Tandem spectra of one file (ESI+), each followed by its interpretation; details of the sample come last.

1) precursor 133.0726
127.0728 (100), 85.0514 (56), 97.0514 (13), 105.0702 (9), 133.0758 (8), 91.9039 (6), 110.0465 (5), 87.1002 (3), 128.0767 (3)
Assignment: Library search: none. No formula scored well. Losses from the precursor: 2 H2O to 97.0514. Eluted at 420 s.

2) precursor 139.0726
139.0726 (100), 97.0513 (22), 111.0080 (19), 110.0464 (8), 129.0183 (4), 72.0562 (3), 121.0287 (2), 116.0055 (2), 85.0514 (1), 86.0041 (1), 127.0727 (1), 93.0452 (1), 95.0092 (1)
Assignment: Tentative composition C4H7N6+. Eluted at 425 s.
Ranked candidates: 6-(methylideneamino)-1,3,5-triazine-2,4-diamine, C=Nc1nc(N)nc(N)n1 as [M+H]+ (0.13); [(4,6-diamino-1,3,5-triazin-2-yl)amino]methanol, Nc1nc(N)nc(NCO)n1 as [M+H-H2O]+ (0.12); 5,6-diiminopyrimidine-2,4-diamine, N=C1N=C(N)N=C(N)C1=N as [M+H]+ (0.09); other (0.66)

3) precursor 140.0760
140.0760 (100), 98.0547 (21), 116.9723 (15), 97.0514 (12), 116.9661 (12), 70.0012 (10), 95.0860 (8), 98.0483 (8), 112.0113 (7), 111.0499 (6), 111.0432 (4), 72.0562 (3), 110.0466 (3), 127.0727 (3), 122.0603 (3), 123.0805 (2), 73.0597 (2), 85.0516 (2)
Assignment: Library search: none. No formula scored well. Eluted at 429 s.

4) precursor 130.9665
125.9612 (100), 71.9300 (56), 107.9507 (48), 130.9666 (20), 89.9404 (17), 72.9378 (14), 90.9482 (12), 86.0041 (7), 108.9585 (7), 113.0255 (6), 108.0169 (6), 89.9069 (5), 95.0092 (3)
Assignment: Likely inorganic or metal-containing ion. Eluted at 435 s.

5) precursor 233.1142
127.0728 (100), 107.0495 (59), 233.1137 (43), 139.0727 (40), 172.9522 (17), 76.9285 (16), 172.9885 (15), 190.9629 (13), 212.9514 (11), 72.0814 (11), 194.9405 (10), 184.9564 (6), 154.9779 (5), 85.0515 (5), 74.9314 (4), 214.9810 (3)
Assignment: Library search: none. No formula scored well. Low-mass fragments fit 107.0495 C7H7O+, 72.0814 C4H10N+. Eluted at 433 s.

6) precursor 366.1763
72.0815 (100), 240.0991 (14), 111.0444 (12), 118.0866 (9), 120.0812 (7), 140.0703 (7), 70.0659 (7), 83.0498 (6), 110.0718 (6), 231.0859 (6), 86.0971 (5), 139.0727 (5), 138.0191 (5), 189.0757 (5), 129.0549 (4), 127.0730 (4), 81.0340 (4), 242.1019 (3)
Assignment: Tentative composition C16H24N5O5+. A better scan would help confirm this. Eluted at 441 s.
Assigned peaks: 70.0659 C4H8N+; 72.0815 C4H10N+; 83.0498 C5H7O+; 86.0971 C5H12N+; 110.0718 C5H8N3+; 111.0444 C6H7O2+; 118.0866 C5H12NO2+; 120.0812 C8H10N+; 129.0549 C6H9O3+; 138.0191 C6H4NO3+; 140.0703 C7H10NO2+; 189.0757 C8H13O5+; 240.0991 C10H14N3O4+

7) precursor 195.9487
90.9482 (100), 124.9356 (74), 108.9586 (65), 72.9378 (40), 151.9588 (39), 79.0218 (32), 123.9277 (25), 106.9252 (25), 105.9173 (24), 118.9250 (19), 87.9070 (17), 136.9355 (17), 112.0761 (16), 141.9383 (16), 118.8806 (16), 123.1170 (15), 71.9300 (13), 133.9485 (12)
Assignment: Likely inorganic or metal-containing ion. Eluted at 426 s.

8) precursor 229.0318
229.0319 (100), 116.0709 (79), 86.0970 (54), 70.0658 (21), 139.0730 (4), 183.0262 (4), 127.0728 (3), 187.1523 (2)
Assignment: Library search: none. No formula scored well. Eluted at 427 s.

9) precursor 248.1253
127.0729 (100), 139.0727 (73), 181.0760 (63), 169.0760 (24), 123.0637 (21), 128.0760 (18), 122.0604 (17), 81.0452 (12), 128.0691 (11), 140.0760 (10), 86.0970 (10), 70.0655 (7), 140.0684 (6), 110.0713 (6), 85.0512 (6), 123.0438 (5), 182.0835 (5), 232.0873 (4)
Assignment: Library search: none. No formula scored well. Low-mass fragments fit 122.0604 C7H8NO+, 110.0713 C5H8N3+, 86.0970 C5H12N+, 81.0452 C4H5N2+, 70.0655 C4H8N+. Eluted at 446 s.

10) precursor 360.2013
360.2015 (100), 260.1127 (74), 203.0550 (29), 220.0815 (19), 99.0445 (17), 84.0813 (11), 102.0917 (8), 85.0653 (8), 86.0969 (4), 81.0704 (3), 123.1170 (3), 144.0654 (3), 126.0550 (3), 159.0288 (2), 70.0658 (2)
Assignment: Tentative composition C17H30NO7+. The call may need more than this one scan. Eluted at 443 s.
Assigned peaks: 81.0704 C6H9+; 84.0813 C5H10N+; 85.0653 C5H9O+; 86.0969 C5H12N+; 99.0445 C5H7O2+; 102.0917 C5H12NO+; 123.1170 C9H15+; 203.0550 C8H11O6+; 220.0815 C8H14NO6+; 260.1127 C11H18NO6+; 360.2015 C17H30NO7+ precursor

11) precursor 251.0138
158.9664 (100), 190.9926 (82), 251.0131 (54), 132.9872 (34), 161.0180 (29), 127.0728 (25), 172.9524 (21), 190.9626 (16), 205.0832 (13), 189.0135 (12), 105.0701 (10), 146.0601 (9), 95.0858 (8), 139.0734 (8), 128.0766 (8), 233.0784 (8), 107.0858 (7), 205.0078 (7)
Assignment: Likely calcium adduct ion: CaC6H13NO5S+. Eluted at 422 s.

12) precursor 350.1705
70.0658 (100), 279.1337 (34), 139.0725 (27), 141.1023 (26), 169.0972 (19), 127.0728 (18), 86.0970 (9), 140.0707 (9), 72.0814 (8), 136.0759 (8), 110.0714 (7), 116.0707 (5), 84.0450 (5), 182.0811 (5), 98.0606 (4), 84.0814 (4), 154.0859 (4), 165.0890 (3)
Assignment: Likely Ala-Pro-Tyr, CC(N)C(=O)N1CCCC1C(=O)NC(Cc1ccc(O)cc1)C(=O)O or a close isomer (C17H23N3O5, [M+H]+). Eluted at 442 s.
Assigned peaks: 70.0658 C4H8N+; 72.0814 C4H10N+; 84.0450 C4H6NO+; 84.0814 C5H10N+; 86.0970 C5H12N+; 98.0606 C5H8NO+; 110.0714 C5H8N3+; 116.0707 C5H10NO2+; 136.0759 C8H10NO+; 139.0725 C3H11N2O4+; 140.0707 C7H10NO2+; 141.1023 C7H13N2O+; 154.0859 C8H12NO2+; 169.0972 C8H13N2O2+; 182.0811 C9H12NO3+; 279.1337 C14H19N2O4+
Ranked candidates for C17H23N3O5 [M+H]+: Ala-Pro-Tyr, CC(N)C(=O)N1CCCC1C(=O)NC(Cc1ccc(O)cc1)C(=O)O (0.72); other (0.28)

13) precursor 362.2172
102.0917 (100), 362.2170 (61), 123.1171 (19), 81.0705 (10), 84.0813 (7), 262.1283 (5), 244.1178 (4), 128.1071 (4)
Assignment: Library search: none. Formula candidates: C17H32NO7+ 0.89. If C17H32NO7+: fragment formulas: 262.1283 C11H20NO6+, 244.1178 C11H18NO5+, 123.1171 C9H15+, 81.0705 C6H9+. Eluted at 429 s.

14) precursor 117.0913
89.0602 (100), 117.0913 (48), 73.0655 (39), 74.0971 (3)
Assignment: Likely 2-(2-Ethoxyethoxy)ethanol, CCOCCOCCO (C6H14O3, [M+H-H2O]+). Likely class: Organooxygen compounds. Eluted at 447 s.
Assigned peaks: 73.0655 C4H9O+; 89.0602 C4H9O2+; 117.0913 C6H13O2+ precursor
Ranked candidates for C6H14O3 [M+H-H2O]+: 2-(2-Ethoxyethoxy)ethanol, CCOCCOCCO (0.75); other (0.25)

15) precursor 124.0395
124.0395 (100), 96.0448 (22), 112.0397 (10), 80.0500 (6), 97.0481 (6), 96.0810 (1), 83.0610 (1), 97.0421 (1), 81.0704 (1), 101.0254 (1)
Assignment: Ion C6H6NO2+, likely [M+H]+ of C6H5NO2; structure open. Eluted at 419 s.
Assigned peaks: 80.0500 C5H6N+; 96.0448 C5H6NO+; 124.0395 C6H6NO2+ precursor

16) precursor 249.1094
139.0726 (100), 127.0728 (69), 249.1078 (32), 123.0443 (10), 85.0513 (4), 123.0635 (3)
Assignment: Tentative composition C10H13N6O2+. Eluted at 444 s.

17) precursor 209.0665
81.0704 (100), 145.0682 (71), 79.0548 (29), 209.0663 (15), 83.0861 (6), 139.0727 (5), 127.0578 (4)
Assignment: Ion C8H17O2S2+, likely [M+H]+ of C8H16O2S2; structure open. Eluted at 438 s.
Assigned peaks: 79.0548 C6H7+; 81.0704 C6H9+; 83.0861 C6H11+; 127.0578 C7H11S+; 145.0682 C7H13OS+; 209.0663 C8H17O2S2+ precursor

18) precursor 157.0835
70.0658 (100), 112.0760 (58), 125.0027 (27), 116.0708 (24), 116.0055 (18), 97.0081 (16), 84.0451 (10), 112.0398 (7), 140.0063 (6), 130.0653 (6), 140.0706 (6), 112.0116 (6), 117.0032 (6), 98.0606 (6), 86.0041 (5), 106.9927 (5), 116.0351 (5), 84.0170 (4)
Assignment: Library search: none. No formula scored well. Low-mass fragments fit 116.0708 C5H10NO2+, 112.0760 C6H10NO+, 112.0398 C5H6NO2+, 98.0606 C5H8NO+, 84.0451 C4H6NO+. Eluted at 442 s.

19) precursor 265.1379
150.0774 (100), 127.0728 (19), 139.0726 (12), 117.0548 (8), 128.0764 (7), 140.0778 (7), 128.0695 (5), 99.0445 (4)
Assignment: Ion C7H13N12+, likely [M+H]+ of C7H12N12; structure open. Eluted at 428 s.
Ranked candidates for C7H12N12 [M+H]+: Nc1nc(N)nc(NCNc2nc(N)nc(N)n2)n1 (0.60); other (0.40)

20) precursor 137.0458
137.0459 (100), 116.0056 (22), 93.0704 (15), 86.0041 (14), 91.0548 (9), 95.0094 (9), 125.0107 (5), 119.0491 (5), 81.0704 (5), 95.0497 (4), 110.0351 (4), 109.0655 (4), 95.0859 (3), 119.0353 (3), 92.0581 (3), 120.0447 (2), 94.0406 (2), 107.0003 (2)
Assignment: Composition C5H5N4O+; not identified further. A better scan would help confirm this. Eluted at 425 s.

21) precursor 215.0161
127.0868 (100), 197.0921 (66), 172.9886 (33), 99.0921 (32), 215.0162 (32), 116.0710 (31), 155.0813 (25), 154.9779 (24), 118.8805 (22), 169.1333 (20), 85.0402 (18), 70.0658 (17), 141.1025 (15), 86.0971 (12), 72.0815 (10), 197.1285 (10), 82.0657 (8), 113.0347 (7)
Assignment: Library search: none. No formula scored well. Eluted at 418 s.

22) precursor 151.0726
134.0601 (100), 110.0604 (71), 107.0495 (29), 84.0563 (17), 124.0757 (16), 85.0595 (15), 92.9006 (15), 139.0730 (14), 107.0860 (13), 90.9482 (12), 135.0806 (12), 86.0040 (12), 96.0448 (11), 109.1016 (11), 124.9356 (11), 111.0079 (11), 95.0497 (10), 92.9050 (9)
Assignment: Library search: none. No formula scored well. Low-mass fragments fit 110.0604 C6H8NO+, 107.0495 C7H7O+, 96.0448 C5H6NO+, 95.0497 C6H7O+, 84.0563 C3H6N3+. Eluted at 433 s.

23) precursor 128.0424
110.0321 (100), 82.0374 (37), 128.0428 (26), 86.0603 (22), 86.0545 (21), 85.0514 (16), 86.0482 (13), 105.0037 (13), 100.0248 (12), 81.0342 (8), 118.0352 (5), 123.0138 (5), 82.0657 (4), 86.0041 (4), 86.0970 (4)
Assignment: Tentative composition C6H7O3+. The selected precursor is its M+1 isotope peak. Eluted at 427 s.

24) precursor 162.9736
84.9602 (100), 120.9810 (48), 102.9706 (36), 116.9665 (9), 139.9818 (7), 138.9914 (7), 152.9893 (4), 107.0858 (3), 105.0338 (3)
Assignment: Likely calcium adduct ion: CaC3H7O3S+. Eluted at 422 s.

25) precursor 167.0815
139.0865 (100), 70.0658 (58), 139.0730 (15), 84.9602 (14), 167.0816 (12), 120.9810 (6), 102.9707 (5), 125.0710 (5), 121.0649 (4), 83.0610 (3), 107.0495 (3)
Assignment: Ion C8H11N2O2+, likely [M+H]+ of C8H10N2O2; structure open. Eluted at 441 s.
Assigned peaks: 70.0658 C4H8N+; 125.0710 C6H9N2O+; 139.0865 C7H11N2O+; 167.0816 C8H11N2O2+ precursor
Ranked candidates for C8H10N2O2 [M+H]+: C=C1NC(=O)C2CCCN2C1=O (0.19); other (0.81)

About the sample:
Source given for the study: Streptomyces
MS platform: Q Exactive
Extract: methanol
Dataset: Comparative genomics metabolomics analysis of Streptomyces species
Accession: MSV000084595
